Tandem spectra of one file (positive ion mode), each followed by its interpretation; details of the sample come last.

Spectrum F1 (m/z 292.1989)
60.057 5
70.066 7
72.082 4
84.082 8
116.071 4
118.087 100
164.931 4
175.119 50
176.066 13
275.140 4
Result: By mass alone: 118.087 C5H12NO2+, 84.082 C5H10N+, 70.066 C4H8N+. Eluted at 38 s.

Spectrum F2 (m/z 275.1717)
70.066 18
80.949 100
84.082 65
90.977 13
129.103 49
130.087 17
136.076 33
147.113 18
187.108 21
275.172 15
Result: By mass alone: 147.113 C6H15N2O2+, 136.076 C8H10NO+, 130.087 C6H12NO2+, 129.103 C6H13N2O+, 84.082 C5H10N+, 70.066 C4H8N+. Often a marker: 136.076 (tyrosine immonium), 84.082 (lysine or pipecolate immonium), 70.066 (proline immonium); isomers are possible. Eluted at 38 s.

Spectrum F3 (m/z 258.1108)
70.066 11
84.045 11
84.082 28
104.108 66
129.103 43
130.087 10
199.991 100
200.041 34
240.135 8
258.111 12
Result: The ion is C8H21NO6P+. A better scan would help confirm this. Much of the strong signal is not assigned to this ion. Eluted at 38 s.

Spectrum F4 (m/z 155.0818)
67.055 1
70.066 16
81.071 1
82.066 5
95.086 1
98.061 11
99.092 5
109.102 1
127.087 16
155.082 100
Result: Likely Cyclo-prolylglycine, O=C1NCC(=O)N2CCCC12 or a close isomer (C7H10N2O2, [M+H]+). Likely class: Carboxylic acids and derivatives. Eluted at 31 s.
Peaks:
67.055: C5H7+ loss of C2H4N2O2
70.066: C4H8N+ loss of C3H3NO2
81.071: C6H9+ loss of CH2N2O2
82.066: C5H8N+ loss of C2H3NO2
98.061: C5H8NO+ loss of C2H3NO
99.092: C5H11N2+ loss of C2O2
127.087: C6H11N2O+ loss of CO
155.082: precursor
Structure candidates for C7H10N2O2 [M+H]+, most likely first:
Cyclo-prolylglycine, O=C1NCC(=O)N2CCCC12 (0.46)
not listed (0.54)

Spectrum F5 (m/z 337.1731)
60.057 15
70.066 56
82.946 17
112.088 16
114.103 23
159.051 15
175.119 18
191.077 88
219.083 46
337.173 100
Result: Best ion formula, uncertain: C12H25N4O7+. Eluted at 37 s.
Peaks:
70.066: C4H8N+
112.088: C5H10N3+
114.103: C5H12N3+
159.051: C4H7N4O3+
175.119: C6H15N4O2+
191.077: C5H11N4O4+
337.173: precursor

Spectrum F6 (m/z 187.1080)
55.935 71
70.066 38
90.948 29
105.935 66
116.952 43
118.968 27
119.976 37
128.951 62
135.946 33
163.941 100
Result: The ion is C8H15N2O3+. A better scan would help confirm this. Much of the strong signal is not assigned to this ion. Eluted at 34 s.

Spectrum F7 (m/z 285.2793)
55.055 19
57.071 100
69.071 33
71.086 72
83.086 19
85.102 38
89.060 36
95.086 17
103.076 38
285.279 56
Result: Likely stearic acid, CCCCCCCCCCCCCCCCCC(=O)O or a close isomer (C18H36O2, [M+H]+). Likely class: Fatty Acyls. Eluted at 25 s.
Peaks:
55.055: C4H7+
57.071: C4H9+
69.071: C5H9+
71.086: C5H11+
83.086: C6H11+
85.102: C6H13+
95.086: C7H11+
103.076: C5H11O2+
285.279: precursor
Structure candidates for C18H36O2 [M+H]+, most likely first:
stearic acid, CCCCCCCCCCCCCCCCCC(=O)O (0.26)
ethyl hexadecanoate, CCCCCCCCCCCCCCCC(=O)OCC (0.06)
not listed (0.68)

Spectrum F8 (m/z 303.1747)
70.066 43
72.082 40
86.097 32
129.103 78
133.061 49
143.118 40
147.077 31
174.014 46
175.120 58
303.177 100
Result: By mass alone: 147.077 C5H11N2O3+, 143.118 C7H15N2O+, 129.103 C6H13N2O+, 86.097 C5H12N+, 72.082 C4H10N+, 70.066 C4H8N+. Often a marker: 86.097 (leucine or isoleucine immonium), 70.066 (proline immonium); isomers are possible. Eluted at 39 s.

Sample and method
Instrument: Q Exactive
Preparation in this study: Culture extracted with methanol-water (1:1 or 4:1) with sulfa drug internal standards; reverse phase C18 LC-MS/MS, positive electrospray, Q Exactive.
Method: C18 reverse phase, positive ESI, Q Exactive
Treatment: chemical mixture added
Extract: methanol-water 1:1
Run type: medium control
Time: 18 h
Data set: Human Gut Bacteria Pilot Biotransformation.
Keywords: biotransformation, hamburger
